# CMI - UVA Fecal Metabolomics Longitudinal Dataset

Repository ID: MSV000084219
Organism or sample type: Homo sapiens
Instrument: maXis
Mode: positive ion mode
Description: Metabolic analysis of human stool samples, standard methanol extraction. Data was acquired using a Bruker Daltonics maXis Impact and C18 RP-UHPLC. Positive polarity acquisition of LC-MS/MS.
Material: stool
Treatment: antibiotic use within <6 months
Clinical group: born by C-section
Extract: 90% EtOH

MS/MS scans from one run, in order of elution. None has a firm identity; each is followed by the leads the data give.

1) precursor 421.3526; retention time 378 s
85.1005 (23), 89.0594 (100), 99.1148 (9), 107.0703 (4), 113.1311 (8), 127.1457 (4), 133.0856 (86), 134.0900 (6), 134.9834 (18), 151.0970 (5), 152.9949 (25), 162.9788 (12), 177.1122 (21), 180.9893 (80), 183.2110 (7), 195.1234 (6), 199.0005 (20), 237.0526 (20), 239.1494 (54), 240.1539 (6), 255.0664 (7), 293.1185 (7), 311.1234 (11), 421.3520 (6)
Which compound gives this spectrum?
Likely formula C23H48O6 ([M+H]+, ion C23H49O6+).

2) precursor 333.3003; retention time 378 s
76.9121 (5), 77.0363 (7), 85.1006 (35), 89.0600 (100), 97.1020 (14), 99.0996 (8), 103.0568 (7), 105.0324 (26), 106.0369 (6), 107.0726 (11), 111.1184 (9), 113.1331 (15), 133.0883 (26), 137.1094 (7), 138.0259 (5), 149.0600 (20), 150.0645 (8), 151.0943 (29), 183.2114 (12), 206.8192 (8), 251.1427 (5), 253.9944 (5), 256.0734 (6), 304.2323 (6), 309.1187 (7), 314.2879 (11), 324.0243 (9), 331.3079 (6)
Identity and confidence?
Likely formula C19H40O4 ([M+H]+, ion C19H41O4+). Class: Organooxygen compounds. (p = 0.82).
Chance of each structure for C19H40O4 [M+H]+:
2-[2-(2-tridecoxyethoxy)ethoxy]ethanol, CCCCCCCCCCCCCOCCOCCOCCO: 0.42
none of these: 0.58
Annotated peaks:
85.1006 C6H13+
113.1331 C8H17+

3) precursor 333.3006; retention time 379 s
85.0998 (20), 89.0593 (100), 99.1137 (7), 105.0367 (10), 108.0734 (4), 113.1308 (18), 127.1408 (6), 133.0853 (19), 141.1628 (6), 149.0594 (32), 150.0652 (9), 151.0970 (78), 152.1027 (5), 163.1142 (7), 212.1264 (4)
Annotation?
Likely formula C19H40O4 ([M+H]+, ion C19H41O4+). This scan alone may not settle the call. (p = 0.77).
Chance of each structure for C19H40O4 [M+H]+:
2-[2-(2-tridecoxyethoxy)ethoxy]ethanol, CCCCCCCCCCCCCOCCOCCOCCO: 0.31
none of these: 0.69
Annotated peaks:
141.1628 C10H21+
151.0970 C6H15O4+

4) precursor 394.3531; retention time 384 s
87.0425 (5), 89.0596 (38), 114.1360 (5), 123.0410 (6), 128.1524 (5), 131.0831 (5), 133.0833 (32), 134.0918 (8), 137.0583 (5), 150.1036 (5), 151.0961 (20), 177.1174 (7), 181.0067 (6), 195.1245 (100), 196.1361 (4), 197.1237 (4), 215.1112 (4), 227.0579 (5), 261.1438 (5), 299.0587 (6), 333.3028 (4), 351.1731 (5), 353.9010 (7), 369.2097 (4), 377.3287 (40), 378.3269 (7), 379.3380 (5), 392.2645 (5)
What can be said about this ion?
Ion formula probably C21H48NO5+.

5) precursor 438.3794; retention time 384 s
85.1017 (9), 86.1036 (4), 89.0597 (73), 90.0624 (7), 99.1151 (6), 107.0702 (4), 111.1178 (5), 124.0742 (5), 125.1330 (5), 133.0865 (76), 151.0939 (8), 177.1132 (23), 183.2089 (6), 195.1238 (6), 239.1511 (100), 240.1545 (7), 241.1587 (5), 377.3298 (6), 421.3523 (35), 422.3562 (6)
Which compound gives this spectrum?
Ion formula probably C23H52NO6+. This scan alone may not settle the call. (p = 0.80).
Chance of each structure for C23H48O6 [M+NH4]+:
2-[2-[2-[2-(2-tridecoxyethoxy)ethoxy]ethoxy]ethoxy]ethanol, CCCCCCCCCCCCCOCCOCCOCCOCCOCCO: 0.10
none of these: 0.90
Annotated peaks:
85.1017 C6H13+
107.0702 C4H11O3+
125.1330 C9H17+
421.3523 C23H49O6+

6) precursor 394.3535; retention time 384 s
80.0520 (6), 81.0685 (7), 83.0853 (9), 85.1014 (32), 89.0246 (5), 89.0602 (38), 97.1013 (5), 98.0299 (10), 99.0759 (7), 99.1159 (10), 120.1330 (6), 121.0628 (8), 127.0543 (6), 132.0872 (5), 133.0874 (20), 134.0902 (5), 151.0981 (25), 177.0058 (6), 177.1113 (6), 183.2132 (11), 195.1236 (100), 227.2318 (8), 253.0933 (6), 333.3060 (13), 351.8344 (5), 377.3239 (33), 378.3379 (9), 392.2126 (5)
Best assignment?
The ion is C21H48NO5+. This scan alone may not settle the call.

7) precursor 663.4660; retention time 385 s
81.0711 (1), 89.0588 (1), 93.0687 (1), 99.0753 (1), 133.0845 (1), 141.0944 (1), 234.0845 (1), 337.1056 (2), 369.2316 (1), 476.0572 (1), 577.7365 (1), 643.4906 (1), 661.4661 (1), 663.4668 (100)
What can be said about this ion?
Ion formula probably C33H68NaO11+. Another ion of the same compound would help confirm this.

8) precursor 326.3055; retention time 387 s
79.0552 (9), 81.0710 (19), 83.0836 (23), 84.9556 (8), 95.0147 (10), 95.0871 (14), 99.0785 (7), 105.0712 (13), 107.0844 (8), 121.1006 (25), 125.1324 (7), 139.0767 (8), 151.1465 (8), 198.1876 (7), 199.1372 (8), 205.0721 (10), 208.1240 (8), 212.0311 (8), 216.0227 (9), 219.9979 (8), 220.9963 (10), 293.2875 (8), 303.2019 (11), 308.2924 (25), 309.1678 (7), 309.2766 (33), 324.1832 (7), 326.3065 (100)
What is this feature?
Fragments with one fitting formula: 125.1324 C9H17+, 121.1006 C9H13+.

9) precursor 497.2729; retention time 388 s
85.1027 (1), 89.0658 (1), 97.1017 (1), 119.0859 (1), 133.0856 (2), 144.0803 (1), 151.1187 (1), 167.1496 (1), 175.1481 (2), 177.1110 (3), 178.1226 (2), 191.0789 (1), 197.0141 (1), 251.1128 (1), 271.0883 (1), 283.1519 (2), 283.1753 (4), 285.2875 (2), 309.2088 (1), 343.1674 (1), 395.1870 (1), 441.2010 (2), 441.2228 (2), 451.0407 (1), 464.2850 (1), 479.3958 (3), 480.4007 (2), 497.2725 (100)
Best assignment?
Ion formula probably C24H42NaO9+. Another ion of the same compound would help confirm this.

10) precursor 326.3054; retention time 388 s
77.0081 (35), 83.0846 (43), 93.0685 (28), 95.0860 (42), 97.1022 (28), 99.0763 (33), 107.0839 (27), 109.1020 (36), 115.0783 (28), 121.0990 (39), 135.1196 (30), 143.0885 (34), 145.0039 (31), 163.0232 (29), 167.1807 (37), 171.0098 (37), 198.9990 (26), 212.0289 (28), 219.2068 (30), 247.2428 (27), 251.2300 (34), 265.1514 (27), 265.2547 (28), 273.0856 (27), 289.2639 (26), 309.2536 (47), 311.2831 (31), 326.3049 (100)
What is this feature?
The ion is C20H40NO2+.

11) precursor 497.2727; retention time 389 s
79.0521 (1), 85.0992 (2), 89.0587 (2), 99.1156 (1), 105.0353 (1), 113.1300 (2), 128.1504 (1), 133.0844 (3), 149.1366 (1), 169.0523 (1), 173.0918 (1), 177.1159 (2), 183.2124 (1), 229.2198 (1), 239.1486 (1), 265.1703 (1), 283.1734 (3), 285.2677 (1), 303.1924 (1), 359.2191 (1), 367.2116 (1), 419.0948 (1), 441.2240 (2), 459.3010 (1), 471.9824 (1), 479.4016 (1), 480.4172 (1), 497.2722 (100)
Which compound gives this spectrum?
The ion is C24H42NaO9+. Another ion of the same compound would help confirm this.

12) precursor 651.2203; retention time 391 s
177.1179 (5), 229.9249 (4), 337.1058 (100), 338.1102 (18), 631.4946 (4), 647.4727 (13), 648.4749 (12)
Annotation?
The ion is C36H36NaO10+. This scan alone may not settle the call. (p = 0.96).
Annotated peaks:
337.1058 C20H17O5+

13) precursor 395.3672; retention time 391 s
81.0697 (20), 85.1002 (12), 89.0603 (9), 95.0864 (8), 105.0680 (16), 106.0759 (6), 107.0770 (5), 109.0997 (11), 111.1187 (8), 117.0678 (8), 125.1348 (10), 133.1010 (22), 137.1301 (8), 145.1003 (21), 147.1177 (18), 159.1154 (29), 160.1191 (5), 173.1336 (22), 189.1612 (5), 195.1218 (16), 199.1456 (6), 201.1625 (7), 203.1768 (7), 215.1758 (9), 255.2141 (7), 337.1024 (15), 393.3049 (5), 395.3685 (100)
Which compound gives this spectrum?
Ion formula probably C29H47+.

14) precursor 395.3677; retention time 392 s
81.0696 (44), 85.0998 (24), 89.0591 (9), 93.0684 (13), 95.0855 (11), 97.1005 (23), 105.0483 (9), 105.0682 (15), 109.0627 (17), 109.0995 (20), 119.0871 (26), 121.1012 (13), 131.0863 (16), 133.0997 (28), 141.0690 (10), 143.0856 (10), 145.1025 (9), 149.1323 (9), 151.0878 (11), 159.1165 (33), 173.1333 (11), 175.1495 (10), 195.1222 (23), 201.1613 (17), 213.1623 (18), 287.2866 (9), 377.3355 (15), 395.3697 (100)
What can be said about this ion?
Fragments with one fitting formula: 159.1165 C12H15+, 149.1323 C11H17+, 121.1012 C9H13+, 97.1005 C7H13+, 95.0855 C7H11+, 89.0591 C4H9O2+, 81.0696 C6H9+. Often a marker: 89.0591 (polyethylene glycol unit); isomers are possible.

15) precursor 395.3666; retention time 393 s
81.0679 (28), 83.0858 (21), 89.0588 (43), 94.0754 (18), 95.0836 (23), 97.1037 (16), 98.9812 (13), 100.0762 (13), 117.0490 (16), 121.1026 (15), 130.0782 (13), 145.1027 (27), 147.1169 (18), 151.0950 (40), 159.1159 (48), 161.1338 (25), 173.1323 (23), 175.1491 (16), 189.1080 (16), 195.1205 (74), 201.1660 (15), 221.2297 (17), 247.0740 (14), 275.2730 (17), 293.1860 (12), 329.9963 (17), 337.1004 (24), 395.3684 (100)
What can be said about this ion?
Ion formula probably C29H47+. This scan alone may not settle the call. Much of the strong signal is not assigned to this ion.

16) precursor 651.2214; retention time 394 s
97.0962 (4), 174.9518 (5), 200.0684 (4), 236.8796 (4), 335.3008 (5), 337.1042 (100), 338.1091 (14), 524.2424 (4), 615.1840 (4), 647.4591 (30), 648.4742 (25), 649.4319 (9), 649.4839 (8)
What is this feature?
Ion formula probably C36H36NaO10+. This scan alone may not settle the call. (p = 0.84).
Annotated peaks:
337.1042 C18H18NaO5+

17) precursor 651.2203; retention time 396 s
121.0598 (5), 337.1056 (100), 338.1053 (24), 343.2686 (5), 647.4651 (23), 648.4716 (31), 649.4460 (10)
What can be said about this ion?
The ion is C36H36NaO10+. This scan alone may not settle the call. (p = 0.96).
Annotated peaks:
337.1056 C20H17O5+

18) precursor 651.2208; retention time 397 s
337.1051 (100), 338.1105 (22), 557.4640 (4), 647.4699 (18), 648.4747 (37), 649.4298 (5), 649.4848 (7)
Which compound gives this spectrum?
The ion is C36H36NaO10+. This scan alone may not settle the call. (p = 0.96).
Annotated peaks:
337.1051 C20H17O5+

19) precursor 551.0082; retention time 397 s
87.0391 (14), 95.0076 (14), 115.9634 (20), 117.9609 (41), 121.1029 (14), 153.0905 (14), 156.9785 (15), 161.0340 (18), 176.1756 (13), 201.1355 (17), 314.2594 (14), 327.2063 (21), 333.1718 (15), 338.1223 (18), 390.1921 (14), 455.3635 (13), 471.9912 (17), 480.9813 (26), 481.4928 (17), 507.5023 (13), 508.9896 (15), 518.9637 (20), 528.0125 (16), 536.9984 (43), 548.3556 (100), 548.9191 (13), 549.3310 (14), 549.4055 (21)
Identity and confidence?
Fragments with one fitting formula: 153.0905 C9H13O2+.
